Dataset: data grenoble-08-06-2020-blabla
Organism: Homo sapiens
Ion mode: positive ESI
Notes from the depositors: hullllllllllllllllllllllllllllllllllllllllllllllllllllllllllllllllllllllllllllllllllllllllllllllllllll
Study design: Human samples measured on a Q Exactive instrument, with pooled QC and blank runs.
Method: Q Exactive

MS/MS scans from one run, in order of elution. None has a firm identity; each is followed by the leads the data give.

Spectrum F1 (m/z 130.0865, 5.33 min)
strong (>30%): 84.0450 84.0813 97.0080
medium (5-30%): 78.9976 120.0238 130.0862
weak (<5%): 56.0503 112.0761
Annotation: Composition C6H12NO2+; not identified further. Some main peaks are unassigned, so the spectrum may be mixed.

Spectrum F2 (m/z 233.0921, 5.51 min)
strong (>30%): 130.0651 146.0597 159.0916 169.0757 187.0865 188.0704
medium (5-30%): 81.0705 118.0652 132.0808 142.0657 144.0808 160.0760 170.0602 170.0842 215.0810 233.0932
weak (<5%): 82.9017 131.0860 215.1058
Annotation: Tentatively O=CNC(Cc1c[nH]c2ccccc12)C(=O)O (C12H12N2O3, [M+H]+). Likely class: Carboxylic acids and derivatives. Confidence 0.54.
Fragment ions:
  81.0705 C6H9+
  118.0652 C8H8N+
  130.0651 C9H8N+
  131.0860 C10H11+
  132.0808 C9H10N+
  142.0657 C10H8N+ (C2H5NO3 lost)
  144.0808 C10H10N+ (C2H3NO3 lost)
  146.0597 C9H8NO+ (C3H5NO2 lost)
  159.0916 C10H11N2+ (C2H2O3 lost)
  160.0760 C10H10NO+ (C2H3NO2 lost)
  169.0757 C11H9N2+ (CH2O2 + H2O lost)
  170.0602 C11H8NO+ (CH5NO2 lost)
  187.0865 C11H11N2O+ (CH2O2 lost)
  188.0704 C11H10NO2+ (CH3NO lost)
  233.0932 C12H13N2O3+ precursor
Candidates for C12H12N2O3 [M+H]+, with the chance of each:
  O=CNC(Cc1c[nH]c2ccccc12)C(=O)O (54%)
  other (46%)

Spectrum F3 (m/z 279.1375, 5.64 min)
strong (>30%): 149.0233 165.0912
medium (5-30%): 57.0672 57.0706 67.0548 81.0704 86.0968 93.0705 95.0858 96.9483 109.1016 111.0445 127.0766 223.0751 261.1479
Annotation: Tentative composition C19H19O2+. The call may need more than this one scan. Confidence 0.72.
Fragment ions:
  57.0706 C4H9+
  67.0548 C5H7+
  81.0704 C6H9+
  93.0705 C7H9+
  95.0858 C7H11+
  109.1016 C8H13+
  111.0445 C6H7O2+
  127.0766 C7H11O2+
  165.0912 C10H13O2+

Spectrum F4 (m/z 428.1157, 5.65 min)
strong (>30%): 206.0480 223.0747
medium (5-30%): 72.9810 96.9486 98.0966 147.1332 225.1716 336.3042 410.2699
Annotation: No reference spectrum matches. Ranked ion formulas (unconfirmed): C25H19ClN3O2+ 0.39. Small ions: 98.0966 C6H12N+.

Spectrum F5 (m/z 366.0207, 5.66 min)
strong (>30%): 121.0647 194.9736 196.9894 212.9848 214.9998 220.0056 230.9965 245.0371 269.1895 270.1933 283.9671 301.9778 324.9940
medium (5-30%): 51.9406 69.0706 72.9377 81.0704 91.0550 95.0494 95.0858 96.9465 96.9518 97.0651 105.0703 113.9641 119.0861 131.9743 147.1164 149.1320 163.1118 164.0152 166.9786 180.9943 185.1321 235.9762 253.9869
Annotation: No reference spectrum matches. No confident formula. Small ions: 163.1118 C11H15O+, 121.0647 C8H9O+, 119.0861 C9H11+, 105.0703 C8H9+, 97.0651 C6H9O+, 95.0858 C7H11+, 95.0494 C6H7O+, 91.0550 C7H7+, 81.0704 C6H9+, 69.0706 C5H9+.

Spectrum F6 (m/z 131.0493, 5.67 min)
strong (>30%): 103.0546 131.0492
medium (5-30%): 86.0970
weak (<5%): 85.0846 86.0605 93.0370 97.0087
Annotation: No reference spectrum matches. No confident formula. Losses from the precursor: CO to 103.0546. Small ions: 103.0546 C8H7+.

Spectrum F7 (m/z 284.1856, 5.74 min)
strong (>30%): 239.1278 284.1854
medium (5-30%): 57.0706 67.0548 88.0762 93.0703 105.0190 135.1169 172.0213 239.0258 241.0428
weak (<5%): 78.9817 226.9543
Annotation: Likely formula C15H22O4 ([M+NH4]+, ion C15H26NO4+). Confidence 0.77.
Fragment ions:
  57.0706 C4H9+
  67.0548 C5H7+
  93.0703 C7H9+
  105.0190 C3H5O4+
  135.1169 C10H15+
  239.1278 C13H19O4+ (C2H7N lost)
  284.1854 C15H26NO4+ precursor

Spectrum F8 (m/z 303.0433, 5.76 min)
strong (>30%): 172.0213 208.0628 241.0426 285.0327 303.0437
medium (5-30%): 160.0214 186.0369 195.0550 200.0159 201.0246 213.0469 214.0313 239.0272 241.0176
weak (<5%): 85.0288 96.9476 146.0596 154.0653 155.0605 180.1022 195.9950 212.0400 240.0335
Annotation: Likely formula C14H10N2O4S ([M+H]+, ion C14H11N2O4S+).

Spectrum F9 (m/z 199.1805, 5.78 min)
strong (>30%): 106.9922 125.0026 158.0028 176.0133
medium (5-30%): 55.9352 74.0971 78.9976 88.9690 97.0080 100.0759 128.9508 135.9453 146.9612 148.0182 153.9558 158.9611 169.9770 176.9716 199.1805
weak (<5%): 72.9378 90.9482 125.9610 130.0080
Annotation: Tentative composition C11H23N2O+. The call may need more than this one scan. Some main peaks are unassigned, so the spectrum may be mixed.

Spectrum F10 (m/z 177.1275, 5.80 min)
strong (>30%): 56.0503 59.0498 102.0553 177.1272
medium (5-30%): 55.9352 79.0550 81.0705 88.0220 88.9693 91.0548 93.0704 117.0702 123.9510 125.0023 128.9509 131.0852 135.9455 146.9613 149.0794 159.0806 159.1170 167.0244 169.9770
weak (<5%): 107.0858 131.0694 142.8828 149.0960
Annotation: Composition C12H17O+; not identified further. Some main peaks are unassigned, so the spectrum may be mixed.

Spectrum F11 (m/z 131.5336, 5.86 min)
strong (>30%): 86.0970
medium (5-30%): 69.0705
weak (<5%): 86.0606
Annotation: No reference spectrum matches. No confident formula.

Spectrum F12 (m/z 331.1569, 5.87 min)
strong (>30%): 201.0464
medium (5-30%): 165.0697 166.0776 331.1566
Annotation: Likely 2-[4-[(4-chlorophenyl)-phenylmethyl]piperazin-1-yl]ethanol, OCCN1CCN(C(c2ccccc2)c2ccc(Cl)cc2)CC1 (C19H23ClN2O, [M+H]+). Likely class: Benzene and substituted derivatives. Confidence 0.73.
Fragment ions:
  165.0697 C13H9+
  166.0776 C13H10+•
  201.0464 C13H10Cl+ (piece *C(c1ccccc1)c1ccc(Cl)cc1)
  331.1566 C19H24ClN2O+ precursor
Candidates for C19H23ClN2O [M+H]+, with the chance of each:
  2-[4-[(4-chlorophenyl)-phenylmethyl]piperazin-1-yl]ethanol, OCCN1CCN(C(c2ccccc2)c2ccc(Cl)cc2)CC1 (73%)
  other (27%)

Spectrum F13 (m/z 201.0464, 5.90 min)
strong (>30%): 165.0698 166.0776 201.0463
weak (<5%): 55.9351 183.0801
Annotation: Tentative composition C13H10Cl+. The call may need more than this one scan. Confidence 0.83.
Fragment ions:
  165.0698 C13H9+ (HCl lost)
  166.0776 C13H10+•
  201.0463 C13H10Cl+ precursor
Candidates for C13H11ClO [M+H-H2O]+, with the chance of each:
  4-Chlorobenzhydrol, OC(c1ccccc1)c1ccc(Cl)cc1 (39%)
  other (61%)

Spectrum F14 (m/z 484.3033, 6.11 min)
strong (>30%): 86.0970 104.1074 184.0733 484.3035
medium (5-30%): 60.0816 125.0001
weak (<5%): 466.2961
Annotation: Tentatively the lipid LPC 14:0;O (C22H46NO8P, [M+H]+). Confidence 0.94.
Fragment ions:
  60.0816 C3H10N+
  86.0970 C5H12N+
  104.1074 C5H14NO+
  125.0001 C2H6O4P+
  184.0733 C5H15NO4P+
  484.3035 C22H47NO8P+ precursor

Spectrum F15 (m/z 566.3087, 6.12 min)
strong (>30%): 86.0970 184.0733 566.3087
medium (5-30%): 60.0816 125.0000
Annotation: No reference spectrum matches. Ranked ion formulas (unconfirmed): C26H49NO10P+ 0.48; C31H45NNaO7+ 0.47. Small ions: 86.0970 C5H12N+.

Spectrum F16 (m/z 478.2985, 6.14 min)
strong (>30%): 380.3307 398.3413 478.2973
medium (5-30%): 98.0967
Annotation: Tentative composition C27H44NO4S+.
